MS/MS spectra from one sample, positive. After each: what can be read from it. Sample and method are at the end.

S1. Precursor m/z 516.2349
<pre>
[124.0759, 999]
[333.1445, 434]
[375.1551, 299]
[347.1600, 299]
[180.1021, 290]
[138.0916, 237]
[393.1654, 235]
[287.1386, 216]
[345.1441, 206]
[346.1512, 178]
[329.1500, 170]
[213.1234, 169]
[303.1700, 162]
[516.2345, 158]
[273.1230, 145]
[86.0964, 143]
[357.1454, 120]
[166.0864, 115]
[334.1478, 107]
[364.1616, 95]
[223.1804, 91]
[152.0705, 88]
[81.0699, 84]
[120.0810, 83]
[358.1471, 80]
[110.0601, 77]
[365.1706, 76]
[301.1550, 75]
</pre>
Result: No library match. Formula: undetermined. Fragments with one fitting formula: 152.0705 C8H10NO2+, 138.0916 C8H12NO+, 124.0759 C7H10NO+, 86.0964 C5H12N+, 81.0699 C6H9+. Retention 199 s.

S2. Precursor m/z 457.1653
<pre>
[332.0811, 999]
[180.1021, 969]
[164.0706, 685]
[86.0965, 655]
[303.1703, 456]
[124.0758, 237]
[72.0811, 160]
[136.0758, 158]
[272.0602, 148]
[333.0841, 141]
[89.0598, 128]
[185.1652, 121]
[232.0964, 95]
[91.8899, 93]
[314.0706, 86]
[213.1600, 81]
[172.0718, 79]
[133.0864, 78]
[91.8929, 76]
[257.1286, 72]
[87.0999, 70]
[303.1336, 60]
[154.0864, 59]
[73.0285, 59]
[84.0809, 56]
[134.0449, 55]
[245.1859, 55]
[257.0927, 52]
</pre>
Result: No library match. Formula candidates: C21H25N6O4S+ (90% of fragment height). Fragments with one fitting formula: 136.0758 C8H10NO+, 124.0758 C7H10NO+, 89.0598 C4H9O2+, 86.0965 C5H12N+, 72.0811 C4H10N+. Commonly read as 136.0758 (tyrosine immonium), 86.0965 (leucine or isoleucine immonium), though other structures fit. Retention 200 s.

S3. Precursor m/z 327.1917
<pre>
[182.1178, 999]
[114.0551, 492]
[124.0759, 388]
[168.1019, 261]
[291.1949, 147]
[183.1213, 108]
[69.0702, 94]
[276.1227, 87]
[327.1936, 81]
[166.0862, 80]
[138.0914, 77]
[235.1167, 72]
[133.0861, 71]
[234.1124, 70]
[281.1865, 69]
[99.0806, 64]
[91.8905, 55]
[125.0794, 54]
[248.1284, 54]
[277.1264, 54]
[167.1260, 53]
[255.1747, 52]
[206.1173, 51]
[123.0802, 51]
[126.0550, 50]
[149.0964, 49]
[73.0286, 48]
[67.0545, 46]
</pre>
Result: Best ion formula, uncertain: C16H27N2O5+. Confidence 0.68. Retention 201 s.

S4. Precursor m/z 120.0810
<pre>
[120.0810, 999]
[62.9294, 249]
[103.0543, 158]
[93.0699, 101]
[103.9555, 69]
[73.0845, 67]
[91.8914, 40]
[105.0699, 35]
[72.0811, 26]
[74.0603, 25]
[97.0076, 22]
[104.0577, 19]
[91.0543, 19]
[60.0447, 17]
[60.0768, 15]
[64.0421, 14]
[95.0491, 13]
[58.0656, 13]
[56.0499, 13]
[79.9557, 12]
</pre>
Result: Best ion formula, uncertain: C8H10N+. Retention 201 s.

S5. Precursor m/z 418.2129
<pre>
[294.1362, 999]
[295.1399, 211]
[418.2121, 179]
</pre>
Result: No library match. Formula candidates: C25H28N3O3+ (73% of fragment height). The first would be C25H27N3O3 as [M+H]+. Retention 211 s.

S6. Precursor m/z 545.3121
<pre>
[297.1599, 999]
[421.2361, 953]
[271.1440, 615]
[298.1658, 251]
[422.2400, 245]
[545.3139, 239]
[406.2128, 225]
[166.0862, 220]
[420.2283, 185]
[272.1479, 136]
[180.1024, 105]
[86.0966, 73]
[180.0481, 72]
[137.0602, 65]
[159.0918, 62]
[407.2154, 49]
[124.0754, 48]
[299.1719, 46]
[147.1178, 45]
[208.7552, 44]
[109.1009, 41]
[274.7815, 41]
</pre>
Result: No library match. Formula: undetermined. Fragments with one fitting formula: 159.0918 C10H11N2+, 137.0602 C8H9O2+, 86.0966 C5H12N+. Retention 212 s.

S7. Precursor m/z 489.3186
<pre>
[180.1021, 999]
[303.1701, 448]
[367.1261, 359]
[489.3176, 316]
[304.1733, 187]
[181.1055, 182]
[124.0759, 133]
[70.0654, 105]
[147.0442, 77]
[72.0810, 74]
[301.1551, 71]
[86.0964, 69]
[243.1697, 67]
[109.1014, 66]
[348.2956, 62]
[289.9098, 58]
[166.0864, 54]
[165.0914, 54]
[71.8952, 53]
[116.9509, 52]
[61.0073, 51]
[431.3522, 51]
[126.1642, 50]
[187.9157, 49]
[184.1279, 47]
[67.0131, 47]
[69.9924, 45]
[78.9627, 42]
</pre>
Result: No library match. Formula: undetermined. Fragments with one fitting formula: 124.0759 C7H10NO+, 109.1014 C8H13+, 86.0964 C5H12N+, 72.0810 C4H10N+, 70.0654 C4H8N+. Retention 213 s.

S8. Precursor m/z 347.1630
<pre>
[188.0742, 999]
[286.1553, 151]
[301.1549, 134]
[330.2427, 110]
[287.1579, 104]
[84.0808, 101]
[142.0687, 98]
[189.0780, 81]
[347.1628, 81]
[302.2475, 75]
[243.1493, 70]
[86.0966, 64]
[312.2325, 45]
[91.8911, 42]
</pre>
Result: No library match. Formula candidates: C15H27N2O5S+ (58% of fragment height). Fragments with one fitting formula: 86.0966 C5H12N+, 84.0808 C5H10N+. Retention 215 s.

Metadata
Organism or sample type: Homo sapiens
Mass spectrometer: Q Exactive
Preparation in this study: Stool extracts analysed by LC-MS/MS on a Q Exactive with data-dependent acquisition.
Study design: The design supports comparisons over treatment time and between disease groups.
Material: feces
Time: week 1
Clinical group: ulcerative colitis
Title: Untargeted Metabolomics Samples UCSD
